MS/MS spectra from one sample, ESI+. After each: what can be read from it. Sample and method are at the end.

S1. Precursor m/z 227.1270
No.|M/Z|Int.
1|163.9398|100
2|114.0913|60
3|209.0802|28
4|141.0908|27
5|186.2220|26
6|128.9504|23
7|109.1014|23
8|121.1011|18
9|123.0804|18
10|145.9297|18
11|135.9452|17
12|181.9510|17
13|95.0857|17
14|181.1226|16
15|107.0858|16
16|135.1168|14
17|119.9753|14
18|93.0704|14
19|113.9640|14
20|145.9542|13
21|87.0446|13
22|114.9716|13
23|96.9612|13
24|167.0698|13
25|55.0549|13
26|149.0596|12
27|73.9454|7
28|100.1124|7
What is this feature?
C12H19O4+; most likely C12H18O4 as [M+H]+. No structure assigned. Much of the strong signal is not assigned to this ion. It comes off at 477 s.

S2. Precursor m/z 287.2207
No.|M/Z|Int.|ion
1|69.0704|100|C5H9+
2|111.1169|86|C8H15+
3|106.0863|61|
4|119.0854|34|C9H11+
5|88.0760|18|
6|107.0492|17|C7H7O+
7|98.9843|16|
8|251.1281|15|
9|269.1393|9|
10|209.1170|9|
11|160.9762|8|
12|135.0800|7|C9H11O+
13|124.9996|7|
14|63.0001|6|
15|205.1225|5|
16|95.0859|5|C7H11+
17|93.0700|5|C7H9+
18|172.0611|5|
19|81.0699|5|C6H9+
20|113.9383|5|
21|123.0809|5|C8H11O+
22|95.0495|4|C6H7O+
23|125.0588|4|C7H9O2+
24|241.1597|4|
25|57.0705|4|C4H9+
26|179.1059|4|
27|185.0966|4|
28|97.0649|4|C6H9O+
Which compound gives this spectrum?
[M+H]+ of C16H30O4, probably 2,2,4-Trimethyl-1,3-pentadienol diisobutyrate, CC(C)C(=O)OCC(C)(C)C(OC(=O)C(C)C)C(C)C. Class: Carboxylic acids and derivatives. It comes off at 478 s.
Structure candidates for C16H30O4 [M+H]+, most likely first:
- 0.77 2,2,4-Trimethyl-1,3-pentadienol diisobutyrate, CC(C)C(=O)OCC(C)(C)C(OC(=O)C(C)C)C(C)C
- 0.23 something else

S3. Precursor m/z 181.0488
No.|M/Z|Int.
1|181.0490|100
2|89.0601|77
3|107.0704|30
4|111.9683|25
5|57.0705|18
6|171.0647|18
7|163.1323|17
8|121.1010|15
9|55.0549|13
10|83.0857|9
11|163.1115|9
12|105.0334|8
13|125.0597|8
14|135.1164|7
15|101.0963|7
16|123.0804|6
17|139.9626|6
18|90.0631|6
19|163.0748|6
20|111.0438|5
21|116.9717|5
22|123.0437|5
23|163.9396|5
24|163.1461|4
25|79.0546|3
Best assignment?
Best ion formula, uncertain: C9H9O4+. It comes off at 470 s.

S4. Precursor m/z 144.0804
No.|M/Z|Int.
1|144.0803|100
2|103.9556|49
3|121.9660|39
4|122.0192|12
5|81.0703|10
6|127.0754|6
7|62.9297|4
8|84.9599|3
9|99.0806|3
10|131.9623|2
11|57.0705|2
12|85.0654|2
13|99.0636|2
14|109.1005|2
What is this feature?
Likely inorganic or metal-containing ion. It comes off at 482 s.

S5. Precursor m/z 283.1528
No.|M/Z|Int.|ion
1|107.0493|100|C7H7O+
2|261.0409|34|
3|113.9640|20|
4|163.1117|13|C11H15O+
5|133.0648|12|C9H9O+
6|95.0859|12|C7H11+
7|243.0327|7|
8|181.0501|7|C9H9O4+
9|114.0917|6|
10|135.1170|6|C10H15+
11|247.1320|5|C15H19O3+
12|189.1279|5|C13H17O+
13|125.0597|5|C7H9O2+
14|147.0801|4|C10H11O+
15|137.1328|4|C10H17+
Which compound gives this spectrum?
C15H23O5+; most likely C15H22O5 as [M+H]+. No structure assigned. It comes off at 480 s.
Structure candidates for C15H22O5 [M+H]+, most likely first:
- 0.22 artemisinin, CC1CCC2C(C)C(=O)OC3OC4(C)CCC1C32OO4
- 0.78 something else

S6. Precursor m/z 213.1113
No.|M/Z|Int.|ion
1|196.1330|100|
2|127.1118|63|C8H15O+
3|97.1014|46|C7H13+
4|109.1014|41|C8H13+
5|125.0959|39|C8H13O+
6|168.1375|36|
7|55.0547|34|C4H7+
8|107.0854|27|C8H11+
9|133.1008|27|C10H13+
10|197.1363|25|
11|83.0858|24|C6H11+
12|81.0703|21|C6H9+
13|179.1049|21|
14|67.0547|13|C5H7+
15|151.1114|12|C10H15O+
16|123.0802|12|C8H11O+
17|69.0701|12|C5H9+
18|95.0858|10|C7H11+
19|171.1008|10|C9H15O3+
20|197.1184|9|
21|91.0546|9|C7H7+
22|133.9281|9|
23|79.0546|9|C6H7+
24|93.0701|8|C7H9+
25|105.0703|8|C8H9+
26|161.0952|8|
27|111.0436|8|C6H7O2+
28|114.0913|7|
Which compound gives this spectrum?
Best ion formula, uncertain: C11H17O4+. It comes off at 476 s.
Structure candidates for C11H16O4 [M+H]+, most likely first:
- 0.08 COC(=O)C12CCC(C)(C(=O)O1)C2(C)C
- 0.05 CC(=O)OCC1C2CCC1(C)CC(=O)O2
- 0.87 something else

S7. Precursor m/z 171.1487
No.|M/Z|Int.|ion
1|171.1488|100|C9H19N2O+ (precursor)
2|89.0713|53|C3H9N2O+
3|72.0449|35|C3H6NO+
4|130.9662|15|
5|83.0860|7|C6H11+
6|69.0704|7|C5H9+
7|148.9766|6|
8|125.0960|5|C8H13O+
9|107.0856|4|C8H11+
10|93.0700|4|C7H9+
11|153.0902|4|
12|111.0806|3|C7H11O+
13|97.0650|3|C6H9O+
14|89.9401|3|
15|153.1266|3|
16|55.0548|2|C4H7+
17|107.9503|2|
Best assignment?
Tentatively 3-Cyclohexyl-1,1-dimethylurea, CN(C)C(=O)NC1CCCCC1 (C9H18N2O, [M+H]+). It comes off at 484 s.
Structure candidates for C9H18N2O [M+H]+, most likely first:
- 0.56 3-Cyclohexyl-1,1-dimethylurea, CN(C)C(=O)NC1CCCCC1
- 0.44 something else

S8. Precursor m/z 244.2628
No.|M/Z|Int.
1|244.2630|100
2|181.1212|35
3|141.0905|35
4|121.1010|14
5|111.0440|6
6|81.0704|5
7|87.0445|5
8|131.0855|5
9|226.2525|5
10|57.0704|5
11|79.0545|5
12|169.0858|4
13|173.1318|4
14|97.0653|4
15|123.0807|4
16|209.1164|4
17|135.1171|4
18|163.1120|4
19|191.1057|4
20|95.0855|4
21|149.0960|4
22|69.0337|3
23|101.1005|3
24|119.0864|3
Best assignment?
C15H34NO+; most likely C15H33NO as [M+H]+. No structure assigned. It comes off at 482 s.

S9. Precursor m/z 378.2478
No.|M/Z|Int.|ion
1|59.0499|100|C3H7O+
2|151.0754|57|C9H11O2+
3|287.1275|39|
4|137.0596|37|C8H9O2+
5|313.1416|13|
6|163.0753|13|C10H11O2+
7|189.0903|11|C12H13O2+
8|100.1125|11|
9|255.1006|10|
10|125.0956|8|C8H13O+
11|95.0858|7|C7H11+
12|83.0861|7|C6H11+
13|83.0494|7|C5H7O+
14|81.0702|7|C6H9+
15|363.9332|7|
16|211.1327|7|
17|210.8404|7|
18|107.0854|7|C8H11+
19|268.9507|7|
20|111.0803|6|C7H11O+
21|85.0652|6|C5H9O+
22|181.0507|6|
23|140.8283|5|
What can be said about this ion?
C18H36NO7+; most likely C18H32O7 as [M+NH4]+. No structure assigned. A better scan would help confirm this. It comes off at 484 s.

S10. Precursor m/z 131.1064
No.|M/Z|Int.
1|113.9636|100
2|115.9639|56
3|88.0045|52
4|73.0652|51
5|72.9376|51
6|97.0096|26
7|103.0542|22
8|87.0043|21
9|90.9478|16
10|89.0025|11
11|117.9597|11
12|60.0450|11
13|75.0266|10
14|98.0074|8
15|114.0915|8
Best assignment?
C7H15O2+; most likely C7H14O2 as [M+H]+. No structure assigned. Much of the strong signal is not assigned to this ion. It comes off at 474 s.

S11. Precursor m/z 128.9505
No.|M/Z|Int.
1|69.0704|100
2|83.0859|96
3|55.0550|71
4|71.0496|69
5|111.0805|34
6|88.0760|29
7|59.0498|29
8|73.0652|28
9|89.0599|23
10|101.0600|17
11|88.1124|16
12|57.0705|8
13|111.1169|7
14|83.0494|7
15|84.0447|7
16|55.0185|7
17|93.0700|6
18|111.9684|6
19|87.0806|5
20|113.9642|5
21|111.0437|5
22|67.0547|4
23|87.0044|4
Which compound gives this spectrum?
No annotation. It comes off at 481 s.

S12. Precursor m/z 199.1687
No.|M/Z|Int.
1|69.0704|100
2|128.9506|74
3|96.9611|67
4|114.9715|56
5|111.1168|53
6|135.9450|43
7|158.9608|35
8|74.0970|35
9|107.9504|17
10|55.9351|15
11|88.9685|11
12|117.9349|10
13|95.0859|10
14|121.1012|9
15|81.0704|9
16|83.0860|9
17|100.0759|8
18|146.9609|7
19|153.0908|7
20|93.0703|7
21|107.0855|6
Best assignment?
C12H23O2+; most likely C12H22O2 as [M+H]+. No structure assigned. Much of the strong signal is not assigned to this ion. It comes off at 483 s.

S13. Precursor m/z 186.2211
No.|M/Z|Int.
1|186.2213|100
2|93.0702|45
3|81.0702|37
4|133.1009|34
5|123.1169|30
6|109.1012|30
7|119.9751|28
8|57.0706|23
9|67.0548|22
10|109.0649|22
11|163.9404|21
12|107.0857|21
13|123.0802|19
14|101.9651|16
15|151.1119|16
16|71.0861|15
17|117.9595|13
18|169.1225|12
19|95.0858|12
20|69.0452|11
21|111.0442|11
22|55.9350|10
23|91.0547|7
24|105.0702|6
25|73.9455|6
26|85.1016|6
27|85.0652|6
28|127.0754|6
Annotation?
Ion formula C12H28N+; adduct and structure open. Much of the strong signal is not assigned to this ion. It comes off at 475 s.

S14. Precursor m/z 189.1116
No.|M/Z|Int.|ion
1|149.0230|100|
2|97.1014|43|C7H13+
3|125.0959|42|C8H13O+
4|171.1013|11|C9H15O3+
5|107.0857|10|C8H11+
6|83.0859|10|C6H11+
7|55.0549|10|C4H7+
8|109.1013|7|C8H13+
9|189.1117|7|C9H17O4+ (precursor)
10|67.0549|6|C5H7+
11|81.0703|5|C6H9+
12|79.0546|5|C6H7+
13|153.0908|4|C9H13O2+
Identity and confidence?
Tentatively Azelaic acid, O=C(O)CCCCCCCC(=O)O (C9H16O4, [M+H]+). It comes off at 477 s.
Structure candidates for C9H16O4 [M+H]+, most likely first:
- 0.64 Azelaic acid, O=C(O)CCCCCCCC(=O)O
- 0.36 something else

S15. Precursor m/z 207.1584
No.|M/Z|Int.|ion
1|73.0653|100|C4H9O+
2|59.0498|17|C3H7O+
3|171.1012|11|
4|84.9599|11|
5|125.0957|8|C8H13O+
6|189.1118|6|
7|97.1012|6|C7H13+
Best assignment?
C10H23O4+; most likely C10H22O4 as [M+H]+. No structure assigned. Class: Organooxygen compounds. A better scan would help confirm this. It comes off at 478 s.
Structure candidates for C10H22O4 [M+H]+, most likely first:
- 0.39 COCC(C)OCC(C)OCC(C)O
- 0.04 2-[2-(2-methoxypropoxy)propoxy]propan-1-ol, COC(C)COC(C)COC(C)CO
- 0.57 something else

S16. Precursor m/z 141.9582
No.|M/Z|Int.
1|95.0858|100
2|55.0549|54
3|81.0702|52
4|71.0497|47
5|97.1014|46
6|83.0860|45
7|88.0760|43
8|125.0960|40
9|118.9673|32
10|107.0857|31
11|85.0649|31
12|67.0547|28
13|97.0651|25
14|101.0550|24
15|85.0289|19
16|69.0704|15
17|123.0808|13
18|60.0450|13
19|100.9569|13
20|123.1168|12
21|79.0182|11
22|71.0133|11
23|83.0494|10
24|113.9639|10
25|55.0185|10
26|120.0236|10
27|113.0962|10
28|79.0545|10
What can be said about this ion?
Precursor loses CO to 113.9639. It comes off at 474 s.

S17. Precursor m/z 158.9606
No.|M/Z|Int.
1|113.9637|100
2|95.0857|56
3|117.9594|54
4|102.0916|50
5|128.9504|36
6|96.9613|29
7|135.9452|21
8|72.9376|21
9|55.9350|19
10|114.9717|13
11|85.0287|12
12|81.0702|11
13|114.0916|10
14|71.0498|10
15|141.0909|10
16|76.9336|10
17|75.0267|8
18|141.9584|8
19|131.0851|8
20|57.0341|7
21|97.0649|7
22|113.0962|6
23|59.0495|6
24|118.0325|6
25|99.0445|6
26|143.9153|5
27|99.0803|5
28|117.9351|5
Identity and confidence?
Likely inorganic or metal-containing ion. It comes off at 479 s.

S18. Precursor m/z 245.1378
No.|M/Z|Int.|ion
1|109.0648|100|C7H9O+
2|169.0855|97|C9H13O3+
3|181.1221|85|C11H17O2+
4|141.0912|80|C8H13O2+
5|191.1070|40|C12H15O2+
6|123.0802|34|C8H11O+
7|109.1017|33|C8H13+
8|93.0702|30|C7H9+
9|81.0703|27|C6H9+
10|111.0446|26|C6H7O2+
11|163.1111|25|C11H15O+
12|83.0495|24|C5H7O+
13|245.1365|24|C12H21O5+ (precursor)
14|135.1165|23|C10H15+
15|148.8071|22|
16|173.2137|22|
17|113.0595|22|C6H9O2+
18|107.0861|21|C8H11+
19|62.0607|20|
20|122.0991|19|
21|55.0551|17|C4H7+
Annotation?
C12H21O5+; most likely C12H20O5 as [M+H]+. No structure assigned. It comes off at 482 s.

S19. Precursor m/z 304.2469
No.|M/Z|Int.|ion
1|111.1169|100|C8H15+
2|69.0704|86|C5H9+
3|286.2183|16|
4|113.0598|8|C6H9O2+
5|112.1206|6|
6|199.1696|5|C12H23O2+
7|223.1329|5|
8|259.0591|5|
9|83.0860|5|C6H11+
10|153.0182|4|
11|75.0267|4|
What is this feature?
[M+NH4]+ of C16H30O4, probably 2,2,4-Trimethyl-1,3-pentadienol diisobutyrate, CC(C)C(=O)OCC(C)(C)C(OC(=O)C(C)C)C(C)C. It comes off at 477 s.
Structure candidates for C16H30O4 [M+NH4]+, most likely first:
- 0.87 2,2,4-Trimethyl-1,3-pentadienol diisobutyrate, CC(C)C(=O)OCC(C)(C)C(OC(=O)C(C)C)C(C)C
- 0.13 something else

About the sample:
Listed for the study as a whole: Bacteria, Fungi
MS platform: Q Exactive Plus
Material: building material coupon swab
Setting: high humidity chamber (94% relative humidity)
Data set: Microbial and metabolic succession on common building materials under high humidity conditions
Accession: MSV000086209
